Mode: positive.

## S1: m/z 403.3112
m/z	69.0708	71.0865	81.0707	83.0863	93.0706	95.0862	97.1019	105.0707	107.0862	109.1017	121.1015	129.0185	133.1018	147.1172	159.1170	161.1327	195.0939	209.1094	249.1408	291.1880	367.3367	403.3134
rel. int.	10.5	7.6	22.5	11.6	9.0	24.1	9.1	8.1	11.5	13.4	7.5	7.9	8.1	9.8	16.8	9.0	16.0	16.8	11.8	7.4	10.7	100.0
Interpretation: Losses from the precursor: HCl to 367.3367. Small ions: 147.1172 C11H15+, 133.1018 C10H13+, 121.1015 C9H13+, 109.1017 C8H13+, 107.0862 C8H11+, 105.0707 C8H9+, 97.1019 C7H13+, 95.0862 C7H11+, 93.0706 C7H9+, 83.0863 C6H11+, 81.0707 C6H9+, 71.0865 C5H11+, 69.0708 C5H9+. Ranked ion formulas (unconfirmed): C28H39N2+, score 0.37. Retention 16.2 min.

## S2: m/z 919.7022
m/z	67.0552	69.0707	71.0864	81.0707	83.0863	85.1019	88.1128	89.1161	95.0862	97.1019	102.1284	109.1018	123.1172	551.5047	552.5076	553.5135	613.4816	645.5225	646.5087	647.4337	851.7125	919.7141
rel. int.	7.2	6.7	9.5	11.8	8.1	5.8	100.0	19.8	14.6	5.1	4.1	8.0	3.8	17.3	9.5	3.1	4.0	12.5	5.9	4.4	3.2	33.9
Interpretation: Small ions: 109.1018 C8H13+, 97.1019 C7H13+, 95.0862 C7H11+, 88.1128 C5H14N+, 85.1019 C6H13+, 83.0863 C6H11+, 81.0707 C6H9+, 71.0864 C5H11+, 69.0707 C5H9+, 67.0552 C5H7+. Retention 16.2 min.

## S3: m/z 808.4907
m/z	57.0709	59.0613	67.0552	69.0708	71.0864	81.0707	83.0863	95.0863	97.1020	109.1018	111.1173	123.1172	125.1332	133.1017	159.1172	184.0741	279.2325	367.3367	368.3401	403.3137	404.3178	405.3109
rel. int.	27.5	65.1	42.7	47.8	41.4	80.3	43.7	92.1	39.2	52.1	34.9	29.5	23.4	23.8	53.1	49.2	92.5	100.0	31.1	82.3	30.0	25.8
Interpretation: Small ions: 159.1172 C12H15+, 133.1017 C10H13+, 125.1332 C9H17+, 123.1172 C9H15+, 111.1173 C8H15+, 109.1018 C8H13+, 97.1020 C7H13+, 95.0863 C7H11+, 83.0863 C6H11+, 81.0707 C6H9+, 71.0864 C5H11+, 69.0708 C5H9+, 67.0552 C5H7+, 59.0613 C2H7N2+, 57.0709 C4H9+. Retention 16.1 min.

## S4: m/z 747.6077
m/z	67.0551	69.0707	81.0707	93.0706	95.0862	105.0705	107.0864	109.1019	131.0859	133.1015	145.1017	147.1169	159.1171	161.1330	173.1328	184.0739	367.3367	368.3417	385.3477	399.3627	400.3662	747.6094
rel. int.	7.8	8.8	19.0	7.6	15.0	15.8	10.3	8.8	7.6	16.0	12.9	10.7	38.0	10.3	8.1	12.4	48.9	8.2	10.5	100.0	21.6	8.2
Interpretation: Small ions: 161.1330 C12H17+, 159.1171 C12H15+, 145.1017 C11H13+, 133.1015 C10H13+, 131.0859 C10H11+, 109.1019 C8H13+, 107.0864 C8H11+, 105.0705 C8H9+, 95.0862 C7H11+, 93.0706 C7H9+, 81.0707 C6H9+, 69.0707 C5H9+, 67.0551 C5H7+. Ranked ion formulas (unconfirmed): C41H83N2O9+, score 0.16. Retention 16.2 min.

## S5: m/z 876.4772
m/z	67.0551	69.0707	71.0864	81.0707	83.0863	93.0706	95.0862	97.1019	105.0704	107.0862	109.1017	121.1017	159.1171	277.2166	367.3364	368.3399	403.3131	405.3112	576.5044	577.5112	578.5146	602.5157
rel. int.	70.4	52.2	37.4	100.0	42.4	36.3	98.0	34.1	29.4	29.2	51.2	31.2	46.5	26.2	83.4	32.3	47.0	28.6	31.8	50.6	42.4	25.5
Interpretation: Small ions: 121.1017 C9H13+, 109.1017 C8H13+, 107.0862 C8H11+, 105.0704 C8H9+, 97.1019 C7H13+, 95.0862 C7H11+, 93.0706 C7H9+, 83.0863 C6H11+, 81.0707 C6H9+, 71.0864 C5H11+, 69.0707 C5H9+, 67.0551 C5H7+. Retention 16.2 min.

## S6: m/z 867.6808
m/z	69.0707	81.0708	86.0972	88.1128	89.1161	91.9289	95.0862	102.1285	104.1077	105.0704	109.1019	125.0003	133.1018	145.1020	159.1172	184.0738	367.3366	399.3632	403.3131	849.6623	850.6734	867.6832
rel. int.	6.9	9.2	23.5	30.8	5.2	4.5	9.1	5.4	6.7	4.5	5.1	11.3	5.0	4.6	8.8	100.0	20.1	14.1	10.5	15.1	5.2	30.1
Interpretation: Small ions: 159.1172 C12H15+, 133.1018 C10H13+, 109.1019 C8H13+, 104.1077 C5H14NO+, 102.1285 C6H16N+, 95.0862 C7H11+, 88.1128 C5H14N+, 86.0972 C5H12N+, 81.0708 C6H9+, 69.0707 C5H9+. Retention 16.2 min.

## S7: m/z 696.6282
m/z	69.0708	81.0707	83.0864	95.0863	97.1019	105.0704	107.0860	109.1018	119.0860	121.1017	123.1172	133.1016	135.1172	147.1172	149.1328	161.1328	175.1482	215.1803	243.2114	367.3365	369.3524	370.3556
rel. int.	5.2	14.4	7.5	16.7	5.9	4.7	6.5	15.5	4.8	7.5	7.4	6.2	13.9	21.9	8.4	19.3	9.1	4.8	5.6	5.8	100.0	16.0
annotation	C5H9+	C6H9+	C6H11+	C7H11+	C7H13+	C8H9+	C8H11+	C8H13+	C9H11+	C9H13+	C9H15+	C10H13+	C10H15+	C11H15+	C11H17+	C12H17+	C13H19+	C16H23+	C18H27+	C27H43+	C27H45+	-
Interpretation: C46H82NO3+; most likely C46H78O3 as [M+NH4]+. No structure assigned. Estimated probability 0.73. Retention 16.1 min.

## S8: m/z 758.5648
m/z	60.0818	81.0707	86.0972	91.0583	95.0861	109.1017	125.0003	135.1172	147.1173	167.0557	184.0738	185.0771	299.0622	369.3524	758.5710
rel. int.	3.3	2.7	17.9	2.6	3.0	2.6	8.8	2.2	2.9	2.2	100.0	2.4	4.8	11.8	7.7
annotation	-	-	C5H12N+	-	-	-	C2H6O4P+	-	-	-	-	-	-	C27H45+	C42H81NO8P+ precursor
Interpretation: Probably PC 34:2, C42H80NO8P, as [M+H]+. This scan alone may not settle the call. Estimated probability 0.74. Retention 16.3 min.

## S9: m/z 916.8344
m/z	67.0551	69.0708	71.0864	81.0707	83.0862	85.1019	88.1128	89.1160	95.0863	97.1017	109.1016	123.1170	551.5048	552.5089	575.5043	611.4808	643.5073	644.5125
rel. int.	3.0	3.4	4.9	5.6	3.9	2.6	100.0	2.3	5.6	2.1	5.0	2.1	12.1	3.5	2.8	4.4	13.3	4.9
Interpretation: Small ions: 109.1016 C8H13+, 95.0863 C7H11+, 88.1128 C5H14N+, 81.0707 C6H9+. Retention 16.2 min.

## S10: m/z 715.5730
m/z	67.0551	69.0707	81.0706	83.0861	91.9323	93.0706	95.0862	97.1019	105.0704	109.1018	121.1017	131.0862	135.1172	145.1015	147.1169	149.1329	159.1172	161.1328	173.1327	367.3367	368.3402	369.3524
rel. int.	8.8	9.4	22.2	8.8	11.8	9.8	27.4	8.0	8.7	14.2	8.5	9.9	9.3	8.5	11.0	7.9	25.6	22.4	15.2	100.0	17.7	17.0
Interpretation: Ranked ion formulas (unconfirmed): C41H79O9+, score 0.70; C40H80N2O6P+, score 0.12. If right, neutral C41H78O9, [M+H]+. Assuming C41H79O9+: assigned ions: 369.3524 C27H45+, 367.3367 C27H43+, 173.1327 C13H17+, 161.1328 C12H17+, 159.1172 C12H15+, 149.1329 C11H17+, 147.1169 C11H15+, 145.1015 C11H13+, 135.1172 C10H15+, 131.0862 C10H11+, 121.1017 C9H13+, 109.1018 C8H13+, 105.0704 C8H9+, 97.1019 C7H13+, 95.0862 C7H11+, 93.0706 C7H9+, 83.0861 C6H11+, 81.0706 C6H9+, 69.0707 C5H9+, 67.0551 C5H7+. Retention 16.2 min.

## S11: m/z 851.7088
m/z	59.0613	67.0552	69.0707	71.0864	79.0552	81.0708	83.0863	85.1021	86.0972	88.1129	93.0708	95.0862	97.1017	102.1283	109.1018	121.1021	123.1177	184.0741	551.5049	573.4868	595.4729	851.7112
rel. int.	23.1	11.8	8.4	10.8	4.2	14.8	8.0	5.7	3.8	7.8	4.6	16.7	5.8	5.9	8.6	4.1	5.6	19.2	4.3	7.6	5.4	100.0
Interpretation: Small ions: 123.1177 C9H15+, 121.1021 C9H13+, 109.1018 C8H13+, 102.1283 C6H16N+, 97.1017 C7H13+, 95.0862 C7H11+, 93.0708 C7H9+, 88.1129 C5H14N+, 86.0972 C5H12N+, 85.1021 C6H13+, 83.0863 C6H11+, 81.0708 C6H9+, 79.0552 C6H7+, 71.0864 C5H11+, 69.0707 C5H9+, 67.0552 C5H7+, 59.0613 C2H7N2+. Retention 16.3 min.

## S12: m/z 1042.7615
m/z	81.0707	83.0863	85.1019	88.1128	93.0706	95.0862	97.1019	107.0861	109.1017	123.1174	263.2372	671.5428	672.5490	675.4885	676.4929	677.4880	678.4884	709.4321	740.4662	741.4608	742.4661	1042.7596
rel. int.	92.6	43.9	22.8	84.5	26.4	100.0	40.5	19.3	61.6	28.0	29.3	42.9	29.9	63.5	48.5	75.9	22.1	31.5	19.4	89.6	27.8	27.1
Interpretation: Small ions: 123.1174 C9H15+, 109.1017 C8H13+, 107.0861 C8H11+, 97.1019 C7H13+, 95.0862 C7H11+, 93.0706 C7H9+, 88.1128 C5H14N+, 85.1019 C6H13+, 83.0863 C6H11+, 81.0707 C6H9+. Retention 16.2 min.

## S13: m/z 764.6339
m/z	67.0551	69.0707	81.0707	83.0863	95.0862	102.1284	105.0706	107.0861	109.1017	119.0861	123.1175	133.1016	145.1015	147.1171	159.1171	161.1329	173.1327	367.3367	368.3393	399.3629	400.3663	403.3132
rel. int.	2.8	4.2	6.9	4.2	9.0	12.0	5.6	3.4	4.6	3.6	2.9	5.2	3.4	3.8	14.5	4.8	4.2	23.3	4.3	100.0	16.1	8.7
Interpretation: Small ions: 133.1016 C10H13+, 105.0706 C8H9+, 102.1284 C6H16N+, 95.0862 C7H11+, 81.0707 C6H9+. Retention 16.2 min.

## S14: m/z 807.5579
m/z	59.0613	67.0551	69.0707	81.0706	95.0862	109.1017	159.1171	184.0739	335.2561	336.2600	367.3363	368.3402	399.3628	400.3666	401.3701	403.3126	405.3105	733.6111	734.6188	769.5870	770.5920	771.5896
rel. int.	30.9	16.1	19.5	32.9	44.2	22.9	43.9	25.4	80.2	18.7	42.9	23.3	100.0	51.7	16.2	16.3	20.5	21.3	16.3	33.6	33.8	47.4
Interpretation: Losses from the precursor: HCl to 771.5896. Small ions: 109.1017 C8H13+, 95.0862 C7H11+, 81.0706 C6H9+, 69.0707 C5H9+, 67.0551 C5H7+, 59.0613 C2H7N2+. Retention 16.3 min.

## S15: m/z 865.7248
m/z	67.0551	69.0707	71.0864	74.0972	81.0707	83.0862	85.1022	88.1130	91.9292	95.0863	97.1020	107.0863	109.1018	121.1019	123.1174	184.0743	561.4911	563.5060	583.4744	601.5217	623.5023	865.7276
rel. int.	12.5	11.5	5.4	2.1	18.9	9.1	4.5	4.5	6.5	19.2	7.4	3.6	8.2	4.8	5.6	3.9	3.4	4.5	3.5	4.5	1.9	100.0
annotation	C5H7+	C5H9+	C5H11+	-	C6H9+	C6H11+	C6H13+	-	-	C7H11+	C7H13+	C8H11+	C8H13+	C9H13+	C9H15+	-	-	-	-	-	C39H68NaO4+	C54H98NaO6+ precursor
Interpretation: C54H98NaO6+; most likely C54H98O6 as [M+Na]+. No structure assigned. Estimated probability 0.93. Retention 16.3 min.

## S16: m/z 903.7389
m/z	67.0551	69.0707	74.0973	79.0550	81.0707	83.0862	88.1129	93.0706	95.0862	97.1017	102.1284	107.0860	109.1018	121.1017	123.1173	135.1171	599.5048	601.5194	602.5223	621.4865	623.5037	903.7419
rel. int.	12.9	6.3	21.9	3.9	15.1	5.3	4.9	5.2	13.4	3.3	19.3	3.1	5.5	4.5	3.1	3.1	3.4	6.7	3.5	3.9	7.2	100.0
annotation	C5H7+	C5H9+	-	C6H7+	C6H9+	C6H11+	-	C7H9+	C7H11+	C7H13+	-	C8H11+	C8H13+	C9H13+	C9H15+	C10H15+	-	-	-	C39H66NaO4+	-	C57H100NaO6+ precursor
Interpretation: Best ion formula, uncertain: C57H100NaO6+. Estimated probability 0.70. Retention 16.2 min.

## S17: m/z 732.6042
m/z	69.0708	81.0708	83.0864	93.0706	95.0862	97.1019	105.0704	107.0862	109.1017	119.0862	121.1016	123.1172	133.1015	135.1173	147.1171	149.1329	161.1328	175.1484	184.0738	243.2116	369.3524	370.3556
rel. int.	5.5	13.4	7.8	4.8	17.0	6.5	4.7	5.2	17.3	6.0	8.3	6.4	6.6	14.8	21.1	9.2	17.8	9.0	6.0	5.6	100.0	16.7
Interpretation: Small ions: 161.1328 C12H17+, 149.1329 C11H17+, 147.1171 C11H15+, 135.1173 C10H15+, 133.1015 C10H13+, 123.1172 C9H15+, 121.1016 C9H13+, 119.0862 C9H11+, 109.1017 C8H13+, 107.0862 C8H11+, 97.1019 C7H13+, 95.0862 C7H11+, 83.0864 C6H11+, 81.0708 C6H9+, 69.0708 C5H9+. Retention 16.3 min.

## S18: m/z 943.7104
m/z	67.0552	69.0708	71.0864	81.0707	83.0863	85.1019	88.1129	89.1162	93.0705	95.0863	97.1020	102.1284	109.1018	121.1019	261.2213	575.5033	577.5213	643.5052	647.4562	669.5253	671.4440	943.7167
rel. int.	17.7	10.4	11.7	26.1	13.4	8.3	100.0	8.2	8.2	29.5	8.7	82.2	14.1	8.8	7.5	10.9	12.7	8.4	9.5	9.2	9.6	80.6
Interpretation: The ion is C59H100KO6+. Another ion of the same compound would help confirm this. Retention 16.1 min.

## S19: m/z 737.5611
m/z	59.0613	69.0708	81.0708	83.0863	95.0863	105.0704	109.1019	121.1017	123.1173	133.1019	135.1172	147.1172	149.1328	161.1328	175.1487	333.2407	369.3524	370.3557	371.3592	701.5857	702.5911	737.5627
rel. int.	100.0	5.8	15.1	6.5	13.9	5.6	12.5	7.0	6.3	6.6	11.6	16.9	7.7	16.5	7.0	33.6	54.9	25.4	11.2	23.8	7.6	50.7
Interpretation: Losses from the precursor: HCl to 701.5857. Small ions: 149.1328 C11H17+, 147.1172 C11H15+, 135.1172 C10H15+, 133.1019 C10H13+, 123.1173 C9H15+, 121.1017 C9H13+, 109.1019 C8H13+, 105.0704 C8H9+, 95.0863 C7H11+, 83.0863 C6H11+, 81.0708 C6H9+, 69.0708 C5H9+, 59.0613 C2H7N2+. Retention 16.2 min.

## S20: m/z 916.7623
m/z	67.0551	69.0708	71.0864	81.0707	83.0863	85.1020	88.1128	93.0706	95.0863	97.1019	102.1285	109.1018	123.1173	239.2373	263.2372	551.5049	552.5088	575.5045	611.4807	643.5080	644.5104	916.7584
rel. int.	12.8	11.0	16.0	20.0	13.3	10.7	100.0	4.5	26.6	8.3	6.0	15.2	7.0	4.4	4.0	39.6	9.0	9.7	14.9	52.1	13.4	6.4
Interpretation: Small ions: 123.1173 C9H15+, 109.1018 C8H13+, 102.1285 C6H16N+, 97.1019 C7H13+, 95.0863 C7H11+, 88.1128 C5H14N+, 85.1020 C6H13+, 83.0863 C6H11+, 81.0707 C6H9+, 71.0864 C5H11+, 69.0708 C5H9+, 67.0551 C5H7+. Retention 16.1 min.

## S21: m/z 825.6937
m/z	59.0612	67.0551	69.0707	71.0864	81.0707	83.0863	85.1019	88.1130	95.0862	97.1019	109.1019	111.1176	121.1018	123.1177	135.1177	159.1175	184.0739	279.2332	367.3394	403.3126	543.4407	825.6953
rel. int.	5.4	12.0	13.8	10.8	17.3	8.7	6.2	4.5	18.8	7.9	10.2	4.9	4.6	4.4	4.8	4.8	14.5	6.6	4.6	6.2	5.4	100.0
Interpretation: Small ions: 159.1175 C12H15+, 135.1177 C10H15+, 123.1177 C9H15+, 121.1018 C9H13+, 111.1176 C8H15+, 109.1019 C8H13+, 97.1019 C7H13+, 95.0862 C7H11+, 88.1130 C5H14N+, 85.1019 C6H13+, 83.0863 C6H11+, 81.0707 C6H9+, 71.0864 C5H11+, 69.0707 C5H9+, 67.0551 C5H7+, 59.0612 C2H7N2+. Retention 16.1 min.

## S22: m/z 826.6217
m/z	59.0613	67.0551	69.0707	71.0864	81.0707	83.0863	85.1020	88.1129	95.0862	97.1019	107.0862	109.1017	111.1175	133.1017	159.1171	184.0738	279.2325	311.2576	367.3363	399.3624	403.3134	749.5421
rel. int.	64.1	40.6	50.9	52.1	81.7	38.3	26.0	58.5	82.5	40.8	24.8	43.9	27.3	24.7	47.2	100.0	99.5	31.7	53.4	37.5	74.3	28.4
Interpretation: Small ions: 133.1017 C10H13+, 111.1175 C8H15+, 109.1017 C8H13+, 107.0862 C8H11+, 97.1019 C7H13+, 95.0862 C7H11+, 88.1129 C5H14N+, 85.1020 C6H13+, 83.0863 C6H11+, 81.0707 C6H9+, 71.0864 C5H11+, 69.0707 C5H9+, 67.0551 C5H7+, 59.0613 C2H7N2+. Retention 16.1 min.

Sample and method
Sample origin: Homo sapiens
Mass spectrometer: Q-Exactive
Preparation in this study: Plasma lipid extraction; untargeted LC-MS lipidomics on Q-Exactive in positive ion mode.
Material: plasma
Clinical group: normal control
Method: positive mode LC-MS, Q-Exactive
Project: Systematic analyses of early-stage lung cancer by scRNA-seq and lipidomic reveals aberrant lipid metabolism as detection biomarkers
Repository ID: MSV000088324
